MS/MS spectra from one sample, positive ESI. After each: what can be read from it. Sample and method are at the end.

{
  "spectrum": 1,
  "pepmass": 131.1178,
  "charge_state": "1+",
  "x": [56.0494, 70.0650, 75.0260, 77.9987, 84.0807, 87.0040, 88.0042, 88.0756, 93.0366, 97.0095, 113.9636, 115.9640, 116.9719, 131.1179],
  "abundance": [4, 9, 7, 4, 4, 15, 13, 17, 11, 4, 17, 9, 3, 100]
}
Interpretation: Ion formula C6H15N2O+; adduct and structure open. Possibly formed in the source. Eluted at 5.6 min. Energy setting: 35.

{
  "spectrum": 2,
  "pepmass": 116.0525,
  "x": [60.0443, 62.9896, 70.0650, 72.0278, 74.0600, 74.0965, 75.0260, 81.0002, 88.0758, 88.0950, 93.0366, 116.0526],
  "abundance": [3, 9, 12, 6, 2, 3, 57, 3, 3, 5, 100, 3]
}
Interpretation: Probably not a sample metabolite as such: aluminium adduct ion, AlC3H9N2O+. Eluted at 5.6 min. Energy setting: 35.

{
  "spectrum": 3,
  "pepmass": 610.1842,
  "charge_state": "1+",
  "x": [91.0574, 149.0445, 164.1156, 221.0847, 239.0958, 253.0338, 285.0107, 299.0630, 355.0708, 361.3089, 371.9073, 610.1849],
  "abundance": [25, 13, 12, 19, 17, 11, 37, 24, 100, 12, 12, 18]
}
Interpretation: Likely siloxane background ion. Eluted at 5.6 min. Energy setting: 35.

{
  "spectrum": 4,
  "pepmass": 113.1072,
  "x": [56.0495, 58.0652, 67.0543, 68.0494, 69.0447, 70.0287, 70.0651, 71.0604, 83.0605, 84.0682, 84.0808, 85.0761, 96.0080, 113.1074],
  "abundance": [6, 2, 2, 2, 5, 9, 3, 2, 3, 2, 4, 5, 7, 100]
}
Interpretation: Ion formula C6H13N2+; adduct and structure open. The spectrum may be mixed. Eluted at 5.6 min. Energy setting: 35.
Peak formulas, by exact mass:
  m/z 56.0495 C3H6N+
  m/z 58.0652 C3H8N+
  m/z 67.0543 C5H7+
  m/z 68.0494 C4H6N+
  m/z 69.0447 C3H5N2+
  m/z 70.0651 C4H8N+
  m/z 71.0604 C3H7N2+
  m/z 83.0605 C4H7N2+
  m/z 84.0808 C5H10N+
  m/z 85.0761 C4H9N2+
  m/z 113.1074 precursor

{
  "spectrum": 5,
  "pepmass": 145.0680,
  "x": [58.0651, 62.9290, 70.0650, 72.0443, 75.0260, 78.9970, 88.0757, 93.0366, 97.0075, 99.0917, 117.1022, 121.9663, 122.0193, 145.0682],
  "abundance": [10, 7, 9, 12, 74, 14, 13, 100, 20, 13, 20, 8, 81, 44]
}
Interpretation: By mass alone: 99.0917 C5H11N2+, 70.0650 C4H8N+. No formula scored well. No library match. The spectrum may be mixed. Eluted at 5.6 min. Energy setting: 35.

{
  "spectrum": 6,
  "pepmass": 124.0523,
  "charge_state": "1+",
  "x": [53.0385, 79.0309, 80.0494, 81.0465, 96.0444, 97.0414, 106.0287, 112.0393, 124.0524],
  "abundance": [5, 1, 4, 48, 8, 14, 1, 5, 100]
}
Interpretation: Losses from the precursor: HCN to 97.0414, HNCO to 81.0465. By mass alone: 96.0444 C5H6NO+, 80.0494 C5H6N+, 53.0385 C4H5+. Ranked ion formulas (unconfirmed): C3H11NO2P+, score 0.13. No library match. Eluted at 5.6 min. Energy setting: 35.

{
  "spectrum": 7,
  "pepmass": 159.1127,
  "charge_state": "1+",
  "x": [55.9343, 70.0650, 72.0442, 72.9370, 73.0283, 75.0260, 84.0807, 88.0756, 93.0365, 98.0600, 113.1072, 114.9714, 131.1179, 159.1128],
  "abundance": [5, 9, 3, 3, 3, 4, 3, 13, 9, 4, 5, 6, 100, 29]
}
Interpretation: Likely 4-(2-hydroxyethyl)piperazine-1-carbaldehyde, O=CN1CCN(CCO)CC1 (C7H14N2O2, [M+H]+). Likely class: Diazinanes. Eluted at 5.6 min. Energy setting: 35.
Peak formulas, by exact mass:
  m/z 70.0650 C4H8N+
  m/z 88.0756 C4H10NO+
  m/z 113.1072 C6H13N2+
  m/z 131.1179 C6H15N2O+
  m/z 159.1128 precursor
Ranked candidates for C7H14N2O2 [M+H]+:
  72% 4-(2-hydroxyethyl)piperazine-1-carbaldehyde, O=CN1CCN(CCO)CC1
  3% 1-(2-hydroxyethyl)-3-methylpiperazin-2-one, CC1NCCN(CCO)C1=O
  25% not listed

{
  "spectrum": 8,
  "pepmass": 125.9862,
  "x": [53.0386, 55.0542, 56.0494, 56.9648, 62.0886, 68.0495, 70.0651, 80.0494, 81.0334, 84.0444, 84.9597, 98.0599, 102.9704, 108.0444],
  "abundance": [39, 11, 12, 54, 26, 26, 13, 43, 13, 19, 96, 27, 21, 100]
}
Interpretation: No formula scored well. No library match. The spectrum may be mixed. Eluted at 5.6 min. Energy setting: 35.

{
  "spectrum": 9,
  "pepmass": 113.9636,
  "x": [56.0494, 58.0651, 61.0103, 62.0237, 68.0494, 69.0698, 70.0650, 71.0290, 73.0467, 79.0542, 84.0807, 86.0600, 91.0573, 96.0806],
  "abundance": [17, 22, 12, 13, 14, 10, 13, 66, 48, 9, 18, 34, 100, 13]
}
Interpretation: No formula scored well. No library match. Eluted at 5.6 min. Energy setting: 35.

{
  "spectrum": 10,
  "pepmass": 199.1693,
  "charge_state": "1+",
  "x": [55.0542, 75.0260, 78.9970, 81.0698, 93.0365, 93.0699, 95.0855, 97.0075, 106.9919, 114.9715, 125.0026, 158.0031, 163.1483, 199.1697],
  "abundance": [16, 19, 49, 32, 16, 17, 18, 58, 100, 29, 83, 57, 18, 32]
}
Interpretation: C12H23O2+; most likely C12H22O2 as [M+H]+. No structure assigned. Much of the strong signal is not assigned to this ion. Eluted at 5.6 min. Energy setting: 35.

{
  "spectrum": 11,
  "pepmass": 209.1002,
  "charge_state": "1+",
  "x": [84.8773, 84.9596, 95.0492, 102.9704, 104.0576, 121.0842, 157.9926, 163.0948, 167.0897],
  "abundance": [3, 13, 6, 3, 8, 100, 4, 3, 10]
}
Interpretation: Losses from the precursor: C2H2O to 167.0897. By mass alone: 95.0492 C6H7O+. No formula scored well. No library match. Eluted at 5.6 min. Energy setting: 35.

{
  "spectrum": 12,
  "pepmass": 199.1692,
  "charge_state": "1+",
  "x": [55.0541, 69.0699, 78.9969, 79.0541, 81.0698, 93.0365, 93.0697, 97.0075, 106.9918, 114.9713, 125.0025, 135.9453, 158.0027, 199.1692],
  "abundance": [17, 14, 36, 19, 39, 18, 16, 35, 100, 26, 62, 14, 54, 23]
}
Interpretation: C12H23O2+; most likely C12H22O2 as [M+H]+. No structure assigned. Much of the strong signal is not assigned to this ion. Eluted at 5.6 min. Energy setting: 35.

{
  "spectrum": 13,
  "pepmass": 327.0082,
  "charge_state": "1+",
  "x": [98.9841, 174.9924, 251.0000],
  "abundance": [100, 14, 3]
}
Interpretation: Tentative composition C9H19Cl3O4P+. This scan alone may not settle the call. Eluted at 5.7 min. Energy setting: 35.
Ranked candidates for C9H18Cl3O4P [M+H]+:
  28% Tris(2-chloropropyl) phosphate, CC(Cl)COP(=O)(OCC(C)Cl)OCC(C)Cl
  12% Tris(1-chloro-2-propyl)phosphate, CC(CCl)OP(=O)(OC(C)CCl)OC(C)CCl
  4% bis(1-chloropropan-2-yl) 2-chloropropyl phosphate, CC(Cl)COP(=O)(OC(C)CCl)OC(C)CCl
  3% 1-chloropropan-2-yl bis(2-chloropropyl) phosphate, CC(Cl)COP(=O)(OCC(C)Cl)OC(C)CCl
  3% Tris(3-chloropropyl) phosphate, O=P(OCCCCl)(OCCCCl)OCCCCl
  50% not listed

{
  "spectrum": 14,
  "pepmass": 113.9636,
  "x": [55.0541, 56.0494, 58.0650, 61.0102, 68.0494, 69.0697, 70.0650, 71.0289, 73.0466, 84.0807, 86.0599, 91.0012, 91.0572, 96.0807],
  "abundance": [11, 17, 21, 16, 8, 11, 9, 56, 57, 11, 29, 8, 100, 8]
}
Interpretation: No formula scored well. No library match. The spectrum may be mixed. Eluted at 5.6 min. Energy setting: 35.

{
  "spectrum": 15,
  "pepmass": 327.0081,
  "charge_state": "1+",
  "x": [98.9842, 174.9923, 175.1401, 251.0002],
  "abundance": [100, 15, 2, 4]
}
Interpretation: Tentative composition C9H19Cl3O4P+. Likely class: Organic phosphoric acids and derivatives. Eluted at 5.6 min. Energy setting: 35.
Ranked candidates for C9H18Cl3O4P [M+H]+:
  30% Tris(1-chloro-2-propyl)phosphate, CC(CCl)OP(=O)(OC(C)CCl)OC(C)CCl
  4% Tris(2-chloropropyl) phosphate, CC(Cl)COP(=O)(OCC(C)Cl)OCC(C)Cl
  66% not listed

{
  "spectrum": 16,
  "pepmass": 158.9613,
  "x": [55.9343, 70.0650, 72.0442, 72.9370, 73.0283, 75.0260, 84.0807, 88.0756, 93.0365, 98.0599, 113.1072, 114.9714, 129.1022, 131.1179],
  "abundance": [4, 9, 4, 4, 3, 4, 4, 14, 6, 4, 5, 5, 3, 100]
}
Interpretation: Probably not a sample metabolite as such: iron adduct ion, FeC3H5NO3+. This scan alone may not settle the call. The spectrum may be mixed. Eluted at 5.6 min. Energy setting: 35.

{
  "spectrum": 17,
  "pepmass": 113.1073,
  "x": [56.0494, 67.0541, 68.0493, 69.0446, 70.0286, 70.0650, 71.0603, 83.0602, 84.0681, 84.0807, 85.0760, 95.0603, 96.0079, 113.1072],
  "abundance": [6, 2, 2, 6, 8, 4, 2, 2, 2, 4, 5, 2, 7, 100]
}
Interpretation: Ion formula C6H13N2+; adduct and structure open. The spectrum may be mixed. Eluted at 5.6 min. Energy setting: 35.
Peak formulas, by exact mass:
  m/z 56.0494 C3H6N+
  m/z 67.0541 C5H7+
  m/z 68.0493 C4H6N+
  m/z 69.0446 C3H5N2+
  m/z 70.0650 C4H8N+
  m/z 71.0603 C3H7N2+
  m/z 83.0602 C4H7N2+
  m/z 84.0807 C5H10N+
  m/z 85.0760 C4H9N2+
  m/z 113.1072 precursor

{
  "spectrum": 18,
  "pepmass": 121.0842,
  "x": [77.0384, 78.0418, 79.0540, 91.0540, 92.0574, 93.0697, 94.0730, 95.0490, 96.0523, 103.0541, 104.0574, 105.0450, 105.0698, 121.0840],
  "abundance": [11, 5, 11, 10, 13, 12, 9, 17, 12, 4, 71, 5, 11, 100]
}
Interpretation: Losses from the precursor: NH3 to 104.0574, HCN to 94.0730. No formula scored well. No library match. Eluted at 5.6 min. Energy setting: 35.

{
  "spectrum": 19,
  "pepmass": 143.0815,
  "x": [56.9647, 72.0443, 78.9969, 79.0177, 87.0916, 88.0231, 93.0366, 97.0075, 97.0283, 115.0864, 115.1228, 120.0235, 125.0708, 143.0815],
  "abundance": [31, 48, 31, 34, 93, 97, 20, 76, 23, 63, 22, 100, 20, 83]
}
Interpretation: Ion formula C6H11N2O2+; adduct and structure open. Eluted at 5.6 min. Energy setting: 35.

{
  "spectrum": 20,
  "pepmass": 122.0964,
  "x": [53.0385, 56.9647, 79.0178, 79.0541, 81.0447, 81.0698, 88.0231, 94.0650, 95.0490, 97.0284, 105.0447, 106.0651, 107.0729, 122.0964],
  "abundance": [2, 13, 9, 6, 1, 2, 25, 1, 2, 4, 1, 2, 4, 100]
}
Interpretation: C8H12N+; most likely C8H11N as [M+H]+. No structure assigned. Eluted at 5.6 min. Energy setting: 35.

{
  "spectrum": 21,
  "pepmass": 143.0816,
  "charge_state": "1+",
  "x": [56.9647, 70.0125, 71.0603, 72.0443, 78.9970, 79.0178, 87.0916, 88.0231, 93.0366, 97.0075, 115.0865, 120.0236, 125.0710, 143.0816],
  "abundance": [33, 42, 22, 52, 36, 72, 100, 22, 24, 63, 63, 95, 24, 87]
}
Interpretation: Ion formula C6H11N2O2+; adduct and structure open. Eluted at 5.7 min. Energy setting: 35.

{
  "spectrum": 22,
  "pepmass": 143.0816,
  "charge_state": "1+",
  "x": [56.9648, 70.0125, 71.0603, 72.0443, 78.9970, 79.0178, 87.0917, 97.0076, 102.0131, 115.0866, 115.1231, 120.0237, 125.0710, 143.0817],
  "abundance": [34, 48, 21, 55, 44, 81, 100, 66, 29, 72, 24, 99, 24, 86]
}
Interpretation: Ion formula C6H11N2O2+; adduct and structure open. Eluted at 5.6 min. Energy setting: 35.

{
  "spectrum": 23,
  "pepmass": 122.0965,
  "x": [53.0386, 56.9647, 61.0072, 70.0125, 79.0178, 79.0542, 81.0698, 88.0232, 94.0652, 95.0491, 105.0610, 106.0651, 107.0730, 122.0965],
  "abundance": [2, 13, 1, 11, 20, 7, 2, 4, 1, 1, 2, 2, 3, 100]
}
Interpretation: C8H12N+; most likely C8H11N as [M+H]+. No structure assigned. Eluted at 5.6 min. Energy setting: 35.

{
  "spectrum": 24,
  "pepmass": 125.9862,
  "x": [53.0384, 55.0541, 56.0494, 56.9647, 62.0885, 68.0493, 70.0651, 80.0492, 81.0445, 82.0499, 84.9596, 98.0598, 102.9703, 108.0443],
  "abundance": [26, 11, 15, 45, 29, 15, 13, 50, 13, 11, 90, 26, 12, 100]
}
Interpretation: No formula scored well. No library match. The spectrum may be mixed. Eluted at 5.7 min. Energy setting: 35.

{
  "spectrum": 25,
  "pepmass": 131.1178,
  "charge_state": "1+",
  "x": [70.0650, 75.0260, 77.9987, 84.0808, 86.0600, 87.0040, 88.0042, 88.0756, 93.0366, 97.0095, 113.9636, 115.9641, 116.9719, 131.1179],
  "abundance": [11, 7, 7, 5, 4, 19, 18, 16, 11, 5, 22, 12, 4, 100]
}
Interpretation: Ion formula C6H15N2O+; adduct and structure open. Possibly formed in the source. Eluted at 5.6 min. Energy setting: 35.

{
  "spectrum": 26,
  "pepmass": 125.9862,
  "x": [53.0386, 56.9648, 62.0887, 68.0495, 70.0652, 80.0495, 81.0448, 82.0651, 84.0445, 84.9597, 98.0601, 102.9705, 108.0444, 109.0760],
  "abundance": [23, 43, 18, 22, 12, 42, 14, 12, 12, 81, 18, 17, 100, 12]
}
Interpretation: No formula scored well. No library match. Eluted at 5.6 min. Energy setting: 35.

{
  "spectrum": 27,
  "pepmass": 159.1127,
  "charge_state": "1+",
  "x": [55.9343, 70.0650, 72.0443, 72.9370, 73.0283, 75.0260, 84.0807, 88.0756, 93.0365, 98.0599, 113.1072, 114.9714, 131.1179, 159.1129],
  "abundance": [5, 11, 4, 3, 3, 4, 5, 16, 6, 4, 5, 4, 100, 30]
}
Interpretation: Likely 4-(2-hydroxyethyl)piperazine-1-carbaldehyde, O=CN1CCN(CCO)CC1 (C7H14N2O2, [M+H]+). Likely class: Diazinanes. Eluted at 5.6 min. Energy setting: 35.
Peak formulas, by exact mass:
  m/z 70.0650 C4H8N+
  m/z 84.0807 C5H10N+
  m/z 88.0756 C4H10NO+
  m/z 98.0599 C5H8NO+
  m/z 113.1072 C6H13N2+
  m/z 131.1179 C6H15N2O+
  m/z 159.1129 precursor
Ranked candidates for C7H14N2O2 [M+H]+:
  73% 4-(2-hydroxyethyl)piperazine-1-carbaldehyde, O=CN1CCN(CCO)CC1
  3% 1-(2-hydroxyethyl)-3-methylpiperazin-2-one, CC1NCCN(CCO)C1=O
  24% not listed

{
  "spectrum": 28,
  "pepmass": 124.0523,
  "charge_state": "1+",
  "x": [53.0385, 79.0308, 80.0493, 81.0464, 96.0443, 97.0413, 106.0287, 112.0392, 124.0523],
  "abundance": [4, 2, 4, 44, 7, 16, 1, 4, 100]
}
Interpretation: Losses from the precursor: HCN to 97.0413, HNCO to 81.0464. By mass alone: 96.0443 C5H6NO+, 80.0493 C5H6N+, 53.0385 C4H5+. Ranked ion formulas (unconfirmed): C3H11NO2P+, score 0.14. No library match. Eluted at 5.6 min. Energy setting: 35.

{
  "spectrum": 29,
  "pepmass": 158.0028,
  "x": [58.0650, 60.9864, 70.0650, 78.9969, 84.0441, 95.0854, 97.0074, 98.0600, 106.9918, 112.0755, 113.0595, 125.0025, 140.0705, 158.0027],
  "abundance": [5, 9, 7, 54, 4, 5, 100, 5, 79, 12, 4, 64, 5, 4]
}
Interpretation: No formula scored well. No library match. Eluted at 5.6 min. Energy setting: 35.

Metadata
Source: Homo sapiens
MS platform: Thermo Orbitrap Fusion Lumos Tribrid
Material: pre-infusion CD19 CAR-T cells
Method: reversed-phase positive mode
Clinical group: leukemia
Sample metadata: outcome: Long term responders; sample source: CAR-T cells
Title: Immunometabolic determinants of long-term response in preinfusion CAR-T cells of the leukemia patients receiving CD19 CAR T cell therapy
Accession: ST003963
